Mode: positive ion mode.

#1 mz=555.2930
81.071, 0.197 = C6H9+
95.086, 0.270 = C7H11+
98.985, 0.297 = H4O4P+
104.107, 0.155
109.102, 0.167 = C8H13+
121.101, 0.100
155.010, 1.000 = C3H8O5P+
239.237, 0.095 = C16H31O+
313.274, 0.825 = C19H37O3+
519.347, 0.123
Call: Likely the lipid LPI 16:0 (C25H49O12P, [M+H-H2O]+). This scan alone may not settle the call. Confidence 0.77. tR 611 s.

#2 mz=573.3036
81.071, 0.083 = C6H9+
83.086, 0.046 = C6H11+
85.102, 0.051 = C6H13+
95.086, 0.097 = C7H11+
98.985, 0.109 = H4O4P+
109.101, 0.045 = C8H13+
155.010, 0.273 = C3H8O5P+
184.074, 0.122 = C9H12O4+•
313.274, 1.000 = C19H37O3+
535.383, 0.179
Call: Likely the lipid LPI 16:0 (C25H49O12P, [M+H]+). Confidence 0.71. tR 611 s.

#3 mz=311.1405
81.070, 0.972 = C6H9+
83.086, 0.657 = C6H11+
95.086, 0.966 = C7H11+
107.086, 0.687 = C8H11+
109.065, 0.621 = C7H9O+
109.102, 0.631 = C8H13+
121.101, 1.000
145.101, 0.797
209.118, 0.727
215.143, 0.811 = C15H19O+ loss of C3H5KO
Call: Best ion formula, uncertain: C18H24KO2+. Another ion of the same compound would help confirm this. Confidence 0.73. tR 614 s.

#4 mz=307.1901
93.070, 0.487 = C7H9+
95.086, 0.424 = C7H11+
109.102, 0.413 = C8H13+
121.102, 0.408
135.117, 0.408 = C10H15+
163.075, 0.419 = C10H11O2+
177.091, 0.529 = C11H13O2+
179.107, 0.458 = C11H15O2+
271.169, 1.000 = C18H23O2+ loss of 2 H2O
289.181, 0.490 = C18H25O3+ loss of H2O
Call: Ion formula C18H27O4+; adduct and structure open. This scan alone may not settle the call. Confidence 0.97. tR 615 s.

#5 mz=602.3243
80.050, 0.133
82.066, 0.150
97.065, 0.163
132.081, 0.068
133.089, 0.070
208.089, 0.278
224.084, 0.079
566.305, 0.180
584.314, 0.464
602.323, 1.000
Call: Ranked ion formulas (unconfirmed): C33H49NO7P+ (score 0.83, explains 96%). Under C33H49NO7P+: fragment formulas: 584.314 C33H47NO6P+, 566.305 C33H45NO5P+, 132.081 C9H10N+, 97.065 C6H9O+, 82.066 C5H8N+, 80.050 C5H6N+. Mass differences fit H2O to 584.314, 2 H2O to 566.305. tR 616 s.

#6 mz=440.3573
75.045, 0.451 = C3H7O2+
85.102, 0.355 = C6H13+
89.060, 1.000 = C4H9O2+
98.985, 0.312
133.086, 0.510
155.010, 0.129
283.175, 0.160 = C12H27O7+
299.294, 0.213 = C19H39O2+
397.271, 0.406
423.331, 0.128
Call: Best ion formula, uncertain: C22H50NO7+. Confidence 0.68. tR 619 s.
Structure candidates for C22H46O7 [M+NH4]+, most likely first: CCCCCCCCCCOCCOCCOCCOCCOCCOCCO (0.43) | none of these (0.57)

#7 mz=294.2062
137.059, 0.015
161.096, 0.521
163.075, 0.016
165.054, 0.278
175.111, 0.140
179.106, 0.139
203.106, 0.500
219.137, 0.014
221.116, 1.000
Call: Ion formula C17H28NO3+; adduct and structure open. This scan alone may not settle the call. tR 620 s.

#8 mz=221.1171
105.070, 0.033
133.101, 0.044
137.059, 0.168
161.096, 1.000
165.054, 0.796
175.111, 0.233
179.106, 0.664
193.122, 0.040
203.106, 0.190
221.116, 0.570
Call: Ion formula C13H17O3+; adduct and structure open. This scan alone may not settle the call. tR 620 s.

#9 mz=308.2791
83.086, 0.015
85.102, 0.201 = C6H13+
89.060, 1.000
99.117, 0.010
107.071, 0.057 = C4H11O3+
133.086, 0.300
151.097, 0.947 = C6H15O4+
229.216, 0.019
291.253, 0.199 = C16H35O4+ loss of NH3
Call: Tentatively 2-[2-(2-decoxyethoxy)ethoxy]ethanol, CCCCCCCCCCOCCOCCOCCO or a related isomer (C16H34O4, [M+NH4]+). Likely class: Organooxygen compounds. Confidence 0.56. tR 622 s.
Structure candidates for C16H34O4 [M+NH4]+, most likely first: 2-[2-(2-decoxyethoxy)ethoxy]ethanol, CCCCCCCCCCOCCOCCOCCO (0.56) | 2-[2-[2-(8-methylnonoxy)ethoxy]ethoxy]ethanol, CC(C)CCCCCCCOCCOCCOCCO (0.11) | none of these (0.33)

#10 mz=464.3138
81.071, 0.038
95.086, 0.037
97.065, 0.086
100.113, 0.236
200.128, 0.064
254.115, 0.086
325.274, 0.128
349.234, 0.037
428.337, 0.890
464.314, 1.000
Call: Fragments with one fitting formula: 100.113 C6H14N+, 97.065 C6H9O+. tR 623 s.

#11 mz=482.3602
86.097, 0.104 = C5H12N+
104.107, 1.000 = C5H14NO+
125.000, 0.065 = C2H6O4P+
184.073, 0.133 = C5H15NO4P+
311.258, 0.011
482.360, 0.165 = C24H53NO6P+ precursor
Call: Likely the lipid LPC O-16:0 (C24H52NO6P, [M+H]+). Confidence 0.84. tR 624 s.

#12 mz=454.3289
76.076, 1.000 = C3H10NO+
93.070, 0.162 = C7H9+
95.086, 0.156 = C7H11+
105.070, 0.152 = C8H9+
109.101, 0.159 = C8H13+
119.086, 0.168 = C9H11+
121.101, 0.170
133.101, 0.166
413.183, 0.186
454.334, 0.365 = C22H49NO6P+ precursor
Call: Best ion formula, uncertain: C22H49NO6P+. This spectrum alone may not be enough to confirm it. Confidence 0.70. tR 624 s.

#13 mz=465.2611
81.070, 0.076 = C6H9+
83.086, 0.178 = C6H11+
97.102, 0.166 = C7H13+
98.985, 0.284 = H4O4P+
121.101, 0.086
135.117, 0.062 = C10H15+
155.010, 0.604 = C3H8O5P+
237.221, 0.083 = C16H29O+
311.258, 1.000
447.251, 0.141 = C22H40O7P+ loss of H2O
Call: Best ion formula, uncertain: C22H42O8P+. Confidence 0.81. tR 625 s.

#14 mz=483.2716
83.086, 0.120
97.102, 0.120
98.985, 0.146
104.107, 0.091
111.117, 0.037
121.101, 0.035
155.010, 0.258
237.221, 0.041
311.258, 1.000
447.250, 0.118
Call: Ion formula C22H44O9P+; adduct and structure open. tR 626 s.

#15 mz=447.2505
81.071, 0.154 = C6H9+
83.086, 0.314 = C6H11+
97.102, 0.275 = C7H13+
98.985, 0.495 = H4O4P+
121.102, 0.138
137.000, 1.000 = C3H6O4P+
155.010, 0.813 = C3H8O5P+
237.221, 0.146 = C16H29O+
311.258, 0.780 = C19H35O3+
447.252, 0.957 = C22H40O7P+ precursor
Call: Best ion formula, uncertain: C22H40O7P+. Confidence 0.78. tR 626 s.

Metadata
Source given for the study: environmental samples
MS platform: Q Exactive
Preparation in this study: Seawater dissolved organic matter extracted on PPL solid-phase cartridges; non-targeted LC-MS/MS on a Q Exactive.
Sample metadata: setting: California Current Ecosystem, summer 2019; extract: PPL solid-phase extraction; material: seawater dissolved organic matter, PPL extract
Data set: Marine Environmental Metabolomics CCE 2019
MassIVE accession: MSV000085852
